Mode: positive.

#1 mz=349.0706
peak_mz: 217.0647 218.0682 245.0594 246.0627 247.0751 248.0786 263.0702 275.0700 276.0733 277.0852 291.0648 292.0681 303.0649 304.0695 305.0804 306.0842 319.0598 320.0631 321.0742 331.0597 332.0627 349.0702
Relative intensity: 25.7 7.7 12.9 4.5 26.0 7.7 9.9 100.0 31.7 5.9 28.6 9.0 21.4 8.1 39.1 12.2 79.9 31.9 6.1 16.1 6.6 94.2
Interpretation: Formula: undetermined. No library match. Observed at 4.6 min.

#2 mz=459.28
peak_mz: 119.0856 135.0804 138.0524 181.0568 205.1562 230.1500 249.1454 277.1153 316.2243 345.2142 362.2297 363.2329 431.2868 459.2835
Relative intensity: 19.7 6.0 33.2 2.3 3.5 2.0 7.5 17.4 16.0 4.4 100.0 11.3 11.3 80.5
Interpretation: By mass alone: 119.0856 C9H11+. Formula: undetermined. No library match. Observed at 4.9 min.

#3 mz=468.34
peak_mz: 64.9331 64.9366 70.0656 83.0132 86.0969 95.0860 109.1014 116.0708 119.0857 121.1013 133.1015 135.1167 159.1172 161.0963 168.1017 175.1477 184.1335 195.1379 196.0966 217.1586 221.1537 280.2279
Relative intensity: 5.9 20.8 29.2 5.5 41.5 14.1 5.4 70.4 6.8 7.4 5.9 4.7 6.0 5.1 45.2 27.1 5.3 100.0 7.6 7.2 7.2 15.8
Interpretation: By mass alone: 159.1172 C12H15+, 133.1015 C10H13+, 119.0857 C9H11+, 116.0708 C5H10NO2+, 109.1014 C8H13+, 95.0860 C7H11+, 86.0969 C5H12N+, 83.0132 C4H3O2+, 70.0656 C4H8N+. Formula: undetermined. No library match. Observed at 4.6 min.

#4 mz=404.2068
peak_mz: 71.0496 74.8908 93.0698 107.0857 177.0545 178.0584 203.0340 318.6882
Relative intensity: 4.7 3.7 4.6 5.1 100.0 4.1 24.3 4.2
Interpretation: By mass alone: 107.0857 C8H11+. Formula: undetermined. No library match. Observed at 4.6 min.

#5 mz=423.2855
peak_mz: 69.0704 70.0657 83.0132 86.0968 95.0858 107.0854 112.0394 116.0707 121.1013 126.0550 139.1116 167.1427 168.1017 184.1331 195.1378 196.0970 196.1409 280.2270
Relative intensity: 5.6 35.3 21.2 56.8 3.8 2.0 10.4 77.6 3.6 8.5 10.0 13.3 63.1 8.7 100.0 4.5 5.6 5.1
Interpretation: By mass alone: 126.0550 C6H8NO2+, 116.0707 C5H10NO2+, 112.0394 C5H6NO2+, 86.0968 C5H12N+, 83.0132 C4H3O2+, 70.0657 C4H8N+, 69.0704 C5H9+. Formula: undetermined. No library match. Observed at 4.6 min.

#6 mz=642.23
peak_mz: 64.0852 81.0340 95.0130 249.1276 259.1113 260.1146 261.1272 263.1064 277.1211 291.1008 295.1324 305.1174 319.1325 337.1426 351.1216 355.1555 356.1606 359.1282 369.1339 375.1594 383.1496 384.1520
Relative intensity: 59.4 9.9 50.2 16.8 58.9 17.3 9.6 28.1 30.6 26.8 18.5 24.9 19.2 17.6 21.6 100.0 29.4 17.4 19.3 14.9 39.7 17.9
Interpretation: By mass alone: 95.0130 C5H3O2+, 81.0340 C5H5O+. Formula: undetermined. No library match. Observed at 4.7 min.

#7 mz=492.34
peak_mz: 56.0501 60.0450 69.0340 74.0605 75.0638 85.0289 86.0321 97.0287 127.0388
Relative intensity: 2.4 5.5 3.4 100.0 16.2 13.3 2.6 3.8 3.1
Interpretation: By mass alone: 85.0289 C4H5O2+, 74.0605 C3H8NO+, 60.0450 C2H6NO+. Formula: undetermined. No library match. Observed at 4.8 min.

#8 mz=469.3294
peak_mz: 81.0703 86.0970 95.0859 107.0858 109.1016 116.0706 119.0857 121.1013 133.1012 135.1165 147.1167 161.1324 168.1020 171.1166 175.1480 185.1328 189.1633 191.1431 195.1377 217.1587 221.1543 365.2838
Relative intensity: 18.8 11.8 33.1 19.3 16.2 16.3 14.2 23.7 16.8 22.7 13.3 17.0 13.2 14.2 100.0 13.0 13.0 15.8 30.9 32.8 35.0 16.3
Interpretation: By mass alone: 171.1166 C13H15+, 161.1324 C12H17+, 147.1167 C11H15+, 133.1012 C10H13+, 119.0857 C9H11+, 116.0706 C5H10NO2+, 109.1016 C8H13+, 107.0858 C8H11+, 95.0859 C7H11+, 86.0970 C5H12N+, 81.0703 C6H9+. Formula: undetermined. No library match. Observed at 4.7 min.

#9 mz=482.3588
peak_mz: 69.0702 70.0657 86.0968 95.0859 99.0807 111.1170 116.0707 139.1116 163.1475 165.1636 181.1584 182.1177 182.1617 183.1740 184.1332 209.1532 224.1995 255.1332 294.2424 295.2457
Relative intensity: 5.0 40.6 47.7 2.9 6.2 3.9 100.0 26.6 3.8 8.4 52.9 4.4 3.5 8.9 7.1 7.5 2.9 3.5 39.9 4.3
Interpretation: By mass alone: 165.1636 C12H21+, 116.0707 C5H10NO2+, 99.0807 C6H11O+, 86.0968 C5H12N+, 70.0657 C4H8N+. Formula: undetermined. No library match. Observed at 4.9 min.

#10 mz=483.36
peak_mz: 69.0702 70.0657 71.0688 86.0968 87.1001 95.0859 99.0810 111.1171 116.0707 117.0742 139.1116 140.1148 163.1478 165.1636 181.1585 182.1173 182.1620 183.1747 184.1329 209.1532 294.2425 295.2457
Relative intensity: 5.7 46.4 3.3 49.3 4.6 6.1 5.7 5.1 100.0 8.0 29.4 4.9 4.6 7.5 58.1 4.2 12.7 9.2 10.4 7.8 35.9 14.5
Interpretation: By mass alone: 165.1636 C12H21+, 116.0707 C5H10NO2+, 111.1171 C8H15+, 99.0810 C6H11O+, 95.0859 C7H11+, 86.0968 C5H12N+, 70.0657 C4H8N+, 69.0702 C5H9+. Formula: undetermined. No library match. Observed at 4.9 min.

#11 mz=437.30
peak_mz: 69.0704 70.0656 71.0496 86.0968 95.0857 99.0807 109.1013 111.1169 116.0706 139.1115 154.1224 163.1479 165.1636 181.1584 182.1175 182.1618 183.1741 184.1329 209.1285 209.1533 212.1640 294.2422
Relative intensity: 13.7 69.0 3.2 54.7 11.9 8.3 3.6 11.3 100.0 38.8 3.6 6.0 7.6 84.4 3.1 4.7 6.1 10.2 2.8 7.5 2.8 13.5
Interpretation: By mass alone: 165.1636 C12H21+, 163.1479 C12H19+, 116.0706 C5H10NO2+, 111.1169 C8H15+, 99.0807 C6H11O+, 95.0857 C7H11+, 86.0968 C5H12N+, 70.0656 C4H8N+, 69.0704 C5H9+. Formula: undetermined. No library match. Observed at 4.9 min.

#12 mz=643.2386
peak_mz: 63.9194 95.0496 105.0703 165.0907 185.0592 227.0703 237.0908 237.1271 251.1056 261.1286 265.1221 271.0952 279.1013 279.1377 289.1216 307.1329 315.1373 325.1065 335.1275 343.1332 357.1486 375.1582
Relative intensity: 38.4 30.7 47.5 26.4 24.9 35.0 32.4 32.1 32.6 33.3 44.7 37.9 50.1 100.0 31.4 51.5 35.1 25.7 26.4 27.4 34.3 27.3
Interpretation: By mass alone: 105.0703 C8H9+, 95.0496 C6H7O+. Formula: undetermined. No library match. Observed at 4.8 min.

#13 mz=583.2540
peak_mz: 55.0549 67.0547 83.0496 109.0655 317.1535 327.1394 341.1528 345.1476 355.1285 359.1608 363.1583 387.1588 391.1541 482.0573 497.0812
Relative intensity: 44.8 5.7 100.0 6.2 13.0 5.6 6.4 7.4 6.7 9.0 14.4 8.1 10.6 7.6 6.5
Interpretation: By mass alone: 109.0655 C7H9O+, 83.0496 C5H7O+, 67.0547 C5H7+, 55.0549 C4H7+. Formula: undetermined. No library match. Observed at 4.7 min.

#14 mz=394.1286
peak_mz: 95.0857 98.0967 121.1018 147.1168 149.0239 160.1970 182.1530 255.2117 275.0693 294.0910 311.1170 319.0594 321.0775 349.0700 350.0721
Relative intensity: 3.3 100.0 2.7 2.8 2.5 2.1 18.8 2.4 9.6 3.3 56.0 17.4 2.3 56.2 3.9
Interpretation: Reads as metal adduct ion. Confidence 0.54. Observed at 4.6 min.

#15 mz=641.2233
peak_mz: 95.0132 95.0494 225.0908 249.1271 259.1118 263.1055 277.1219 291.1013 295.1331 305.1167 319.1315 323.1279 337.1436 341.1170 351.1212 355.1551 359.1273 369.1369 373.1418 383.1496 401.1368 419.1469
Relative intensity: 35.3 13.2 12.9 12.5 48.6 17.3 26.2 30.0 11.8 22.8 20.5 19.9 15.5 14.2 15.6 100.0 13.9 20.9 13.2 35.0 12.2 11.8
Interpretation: By mass alone: 95.0494 C6H7O+, 95.0132 C5H3O2+. Formula: undetermined. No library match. Observed at 4.7 min.

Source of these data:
Species: Euphorbiaceae
Instrument: Q-Exactive Plus
Preparation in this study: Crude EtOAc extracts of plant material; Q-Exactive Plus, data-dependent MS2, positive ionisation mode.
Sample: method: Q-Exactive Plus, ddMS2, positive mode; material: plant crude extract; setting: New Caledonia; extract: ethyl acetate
Title: New Caledonian Euphorbiaceae part1
